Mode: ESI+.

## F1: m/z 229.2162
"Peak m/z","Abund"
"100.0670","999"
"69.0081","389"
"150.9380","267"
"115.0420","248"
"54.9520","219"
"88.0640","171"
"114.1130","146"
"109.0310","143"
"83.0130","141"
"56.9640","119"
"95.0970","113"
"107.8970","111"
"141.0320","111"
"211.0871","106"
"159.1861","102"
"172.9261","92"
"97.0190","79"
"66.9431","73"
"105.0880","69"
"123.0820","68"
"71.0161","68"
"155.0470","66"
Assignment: Tentative composition C14H29O2+. Some main peaks are unassigned, so the spectrum may be mixed. RT = 50.7 min

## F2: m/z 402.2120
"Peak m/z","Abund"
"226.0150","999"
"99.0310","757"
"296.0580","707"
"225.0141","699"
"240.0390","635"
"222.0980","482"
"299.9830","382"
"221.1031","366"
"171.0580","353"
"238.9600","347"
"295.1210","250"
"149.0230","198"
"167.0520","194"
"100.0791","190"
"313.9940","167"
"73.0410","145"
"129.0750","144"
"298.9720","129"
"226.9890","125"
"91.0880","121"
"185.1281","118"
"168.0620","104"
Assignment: Reads as siloxane background ion. This scan alone may not settle the call. RT = 50.7 min

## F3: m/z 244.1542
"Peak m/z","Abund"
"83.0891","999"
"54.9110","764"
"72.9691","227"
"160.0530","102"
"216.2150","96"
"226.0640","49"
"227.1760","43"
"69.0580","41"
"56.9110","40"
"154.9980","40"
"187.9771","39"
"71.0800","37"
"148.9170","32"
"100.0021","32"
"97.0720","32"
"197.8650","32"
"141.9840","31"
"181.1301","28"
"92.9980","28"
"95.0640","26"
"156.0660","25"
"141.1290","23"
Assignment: Tentative composition C12H22NO4+. Some main peaks are unassigned, so the spectrum may be mixed. RT = 50.7 min

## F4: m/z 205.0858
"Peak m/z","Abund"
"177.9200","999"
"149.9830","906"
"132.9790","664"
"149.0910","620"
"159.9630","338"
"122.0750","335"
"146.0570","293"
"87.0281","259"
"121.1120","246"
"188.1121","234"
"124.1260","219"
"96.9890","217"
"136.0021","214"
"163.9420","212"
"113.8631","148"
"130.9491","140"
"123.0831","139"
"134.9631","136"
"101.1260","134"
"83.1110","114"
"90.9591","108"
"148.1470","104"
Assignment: Tentative composition C12H13O3+. Some main peaks are unassigned, so the spectrum may be mixed. RT = 50.7 min

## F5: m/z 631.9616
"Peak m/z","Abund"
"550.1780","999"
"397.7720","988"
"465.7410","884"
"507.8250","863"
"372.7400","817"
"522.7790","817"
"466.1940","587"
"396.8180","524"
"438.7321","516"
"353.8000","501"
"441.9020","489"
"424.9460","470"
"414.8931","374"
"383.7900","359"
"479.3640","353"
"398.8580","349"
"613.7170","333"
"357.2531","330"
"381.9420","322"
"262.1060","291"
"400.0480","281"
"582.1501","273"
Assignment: Reads as inorganic or metal-containing ion. RT = 50.7 min

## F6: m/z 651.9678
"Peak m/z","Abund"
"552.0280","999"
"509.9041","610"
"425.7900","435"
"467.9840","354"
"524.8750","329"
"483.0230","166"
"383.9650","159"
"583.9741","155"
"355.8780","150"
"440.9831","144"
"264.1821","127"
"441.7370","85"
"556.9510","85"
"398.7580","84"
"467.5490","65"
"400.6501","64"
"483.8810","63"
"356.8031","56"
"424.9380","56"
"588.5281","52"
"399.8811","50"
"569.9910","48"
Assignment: Reads as inorganic or metal-containing ion. RT = 50.7 min

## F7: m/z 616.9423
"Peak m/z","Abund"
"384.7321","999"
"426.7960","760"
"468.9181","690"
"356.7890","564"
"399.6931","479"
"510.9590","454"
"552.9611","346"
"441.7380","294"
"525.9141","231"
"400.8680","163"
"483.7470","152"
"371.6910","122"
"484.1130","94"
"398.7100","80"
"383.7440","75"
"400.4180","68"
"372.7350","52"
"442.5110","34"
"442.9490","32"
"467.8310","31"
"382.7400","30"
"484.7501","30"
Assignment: Reads as inorganic or metal-containing ion. RT = 50.7 min

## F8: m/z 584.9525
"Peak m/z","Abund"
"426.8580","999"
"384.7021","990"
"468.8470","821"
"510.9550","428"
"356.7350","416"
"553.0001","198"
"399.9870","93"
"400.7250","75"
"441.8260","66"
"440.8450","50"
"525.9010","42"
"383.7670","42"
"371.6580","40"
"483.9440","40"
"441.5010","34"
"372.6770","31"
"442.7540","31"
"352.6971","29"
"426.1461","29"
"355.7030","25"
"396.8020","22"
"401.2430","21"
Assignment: Reads as inorganic or metal-containing ion. RT = 50.7 min

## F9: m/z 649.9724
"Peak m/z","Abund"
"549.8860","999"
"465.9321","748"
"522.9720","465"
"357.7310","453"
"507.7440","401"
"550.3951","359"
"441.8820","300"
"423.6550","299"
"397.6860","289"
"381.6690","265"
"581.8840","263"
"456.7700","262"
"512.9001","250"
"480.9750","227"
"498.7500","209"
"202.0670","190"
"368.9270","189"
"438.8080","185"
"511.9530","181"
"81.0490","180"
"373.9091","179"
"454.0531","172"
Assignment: Reads as inorganic or metal-containing ion. RT = 50.7 min

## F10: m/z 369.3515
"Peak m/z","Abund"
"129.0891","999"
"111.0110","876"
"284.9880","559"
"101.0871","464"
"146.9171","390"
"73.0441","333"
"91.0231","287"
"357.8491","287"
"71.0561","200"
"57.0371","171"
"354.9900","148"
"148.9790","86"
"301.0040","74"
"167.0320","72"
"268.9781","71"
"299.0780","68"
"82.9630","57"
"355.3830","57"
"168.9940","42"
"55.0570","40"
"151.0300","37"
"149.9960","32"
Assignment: Tentative composition C27H45+. Possibly formed in the source. Some main peaks are unassigned, so the spectrum may be mixed. RT = 50.7 min

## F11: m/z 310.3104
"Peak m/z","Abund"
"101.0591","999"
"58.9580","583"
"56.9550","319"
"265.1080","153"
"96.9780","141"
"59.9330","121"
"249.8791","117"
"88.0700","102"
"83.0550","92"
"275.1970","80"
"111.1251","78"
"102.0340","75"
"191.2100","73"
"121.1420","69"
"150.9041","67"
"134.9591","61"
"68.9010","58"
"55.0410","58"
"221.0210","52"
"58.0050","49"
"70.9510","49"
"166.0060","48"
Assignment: Not annotated. RT = 50.7 min

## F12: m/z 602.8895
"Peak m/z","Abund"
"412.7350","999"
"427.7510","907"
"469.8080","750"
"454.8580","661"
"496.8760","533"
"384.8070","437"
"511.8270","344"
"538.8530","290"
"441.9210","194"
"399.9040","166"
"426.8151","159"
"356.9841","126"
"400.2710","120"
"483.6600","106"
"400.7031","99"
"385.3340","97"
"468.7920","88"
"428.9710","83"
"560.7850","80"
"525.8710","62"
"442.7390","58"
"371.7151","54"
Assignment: Reads as inorganic or metal-containing ion. RT = 50.7 min

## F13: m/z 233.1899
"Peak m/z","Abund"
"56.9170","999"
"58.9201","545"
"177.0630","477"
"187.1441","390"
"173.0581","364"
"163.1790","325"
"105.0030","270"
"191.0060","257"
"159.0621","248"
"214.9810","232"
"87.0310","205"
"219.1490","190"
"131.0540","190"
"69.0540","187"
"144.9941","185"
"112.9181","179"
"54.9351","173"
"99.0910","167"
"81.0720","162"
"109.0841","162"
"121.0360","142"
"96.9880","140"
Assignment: Tentative composition C16H25O+. Some main peaks are unassigned, so the spectrum may be mixed. RT = 50.7 min

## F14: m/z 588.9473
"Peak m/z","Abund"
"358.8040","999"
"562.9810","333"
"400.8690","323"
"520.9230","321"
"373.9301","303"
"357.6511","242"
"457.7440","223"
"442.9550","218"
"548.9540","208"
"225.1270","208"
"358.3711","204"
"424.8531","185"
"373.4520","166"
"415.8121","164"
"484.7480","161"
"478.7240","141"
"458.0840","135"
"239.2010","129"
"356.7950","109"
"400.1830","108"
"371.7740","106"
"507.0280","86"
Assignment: Reads as inorganic or metal-containing ion. RT = 50.7 min

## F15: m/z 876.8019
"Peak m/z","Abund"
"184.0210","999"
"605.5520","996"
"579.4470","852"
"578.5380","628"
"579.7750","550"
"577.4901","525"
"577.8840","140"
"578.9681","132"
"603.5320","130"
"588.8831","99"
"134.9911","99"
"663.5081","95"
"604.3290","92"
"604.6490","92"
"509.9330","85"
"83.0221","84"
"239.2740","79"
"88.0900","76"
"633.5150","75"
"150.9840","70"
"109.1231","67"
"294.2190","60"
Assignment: Tentative composition C55H106NO6+. RT = 50.7 min

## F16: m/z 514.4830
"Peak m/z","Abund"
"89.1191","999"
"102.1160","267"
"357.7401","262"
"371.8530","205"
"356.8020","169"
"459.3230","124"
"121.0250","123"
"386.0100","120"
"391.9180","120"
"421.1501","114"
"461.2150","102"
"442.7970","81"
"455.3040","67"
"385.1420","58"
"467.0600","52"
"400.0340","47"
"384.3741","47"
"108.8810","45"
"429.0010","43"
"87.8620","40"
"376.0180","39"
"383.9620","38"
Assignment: Tentative composition C31H64NO4+. This scan alone may not settle the call. Some main peaks are unassigned, so the spectrum may be mixed. RT = 50.8 min

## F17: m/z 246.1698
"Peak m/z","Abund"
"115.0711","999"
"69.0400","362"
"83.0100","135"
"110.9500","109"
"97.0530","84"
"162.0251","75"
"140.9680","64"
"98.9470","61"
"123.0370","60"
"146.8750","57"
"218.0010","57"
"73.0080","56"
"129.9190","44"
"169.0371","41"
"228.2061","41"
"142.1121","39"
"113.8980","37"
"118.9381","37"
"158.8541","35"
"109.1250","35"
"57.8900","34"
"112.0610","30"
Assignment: Tentative composition C12H24NO4+. Some main peaks are unassigned, so the spectrum may be mixed. RT = 50.8 min

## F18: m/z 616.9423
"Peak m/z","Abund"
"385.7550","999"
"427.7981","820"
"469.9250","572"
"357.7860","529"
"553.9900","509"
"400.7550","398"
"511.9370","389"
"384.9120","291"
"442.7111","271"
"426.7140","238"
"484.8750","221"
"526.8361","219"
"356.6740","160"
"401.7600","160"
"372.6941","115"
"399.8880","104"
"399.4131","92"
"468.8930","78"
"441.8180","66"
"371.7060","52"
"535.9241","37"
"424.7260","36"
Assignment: Reads as inorganic or metal-containing ion. RT = 50.8 min

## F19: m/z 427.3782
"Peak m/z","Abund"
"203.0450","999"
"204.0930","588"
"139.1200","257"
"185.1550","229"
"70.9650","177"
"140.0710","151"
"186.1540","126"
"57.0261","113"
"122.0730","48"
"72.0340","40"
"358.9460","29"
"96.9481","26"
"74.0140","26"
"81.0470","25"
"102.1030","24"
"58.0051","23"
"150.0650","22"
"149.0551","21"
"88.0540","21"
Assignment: The ion is C26H51O4+. This scan alone may not settle the call. Some main peaks are unassigned, so the spectrum may be mixed. RT = 50.8 min

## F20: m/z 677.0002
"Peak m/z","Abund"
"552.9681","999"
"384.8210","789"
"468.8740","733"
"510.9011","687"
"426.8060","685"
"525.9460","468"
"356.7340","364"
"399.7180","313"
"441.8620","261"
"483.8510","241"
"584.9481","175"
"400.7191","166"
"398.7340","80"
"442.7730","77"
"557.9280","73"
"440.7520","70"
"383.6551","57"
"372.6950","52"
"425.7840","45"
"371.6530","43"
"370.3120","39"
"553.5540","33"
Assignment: Reads as inorganic or metal-containing ion. RT = 50.8 min

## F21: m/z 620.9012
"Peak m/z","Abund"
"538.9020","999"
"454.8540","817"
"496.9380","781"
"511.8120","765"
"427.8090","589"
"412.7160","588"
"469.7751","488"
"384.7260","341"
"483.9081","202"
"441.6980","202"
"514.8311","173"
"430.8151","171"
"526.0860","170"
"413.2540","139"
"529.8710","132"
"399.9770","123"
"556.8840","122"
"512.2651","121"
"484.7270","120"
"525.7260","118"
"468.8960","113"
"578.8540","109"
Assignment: Reads as inorganic or metal-containing ion. RT = 50.8 min

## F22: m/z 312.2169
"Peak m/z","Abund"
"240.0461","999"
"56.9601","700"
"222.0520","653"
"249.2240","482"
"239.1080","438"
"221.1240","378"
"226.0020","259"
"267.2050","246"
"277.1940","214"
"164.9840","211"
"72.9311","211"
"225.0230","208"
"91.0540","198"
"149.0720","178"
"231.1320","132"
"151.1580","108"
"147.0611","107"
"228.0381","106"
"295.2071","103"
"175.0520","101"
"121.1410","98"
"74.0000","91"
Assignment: Tentative composition C17H30NO4+. Some main peaks are unassigned, so the spectrum may be mixed. RT = 50.8 min

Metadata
Sample origin: Homo sapiens
Instrument: Orbitrap Eclipse
Study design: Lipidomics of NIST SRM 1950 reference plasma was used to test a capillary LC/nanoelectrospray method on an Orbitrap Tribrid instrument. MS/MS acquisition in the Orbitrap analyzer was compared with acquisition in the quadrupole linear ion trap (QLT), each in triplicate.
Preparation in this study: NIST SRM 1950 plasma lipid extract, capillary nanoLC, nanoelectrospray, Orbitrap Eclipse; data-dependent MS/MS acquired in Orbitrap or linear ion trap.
Method: MS/MS in quadrupole linear ion trap
Material: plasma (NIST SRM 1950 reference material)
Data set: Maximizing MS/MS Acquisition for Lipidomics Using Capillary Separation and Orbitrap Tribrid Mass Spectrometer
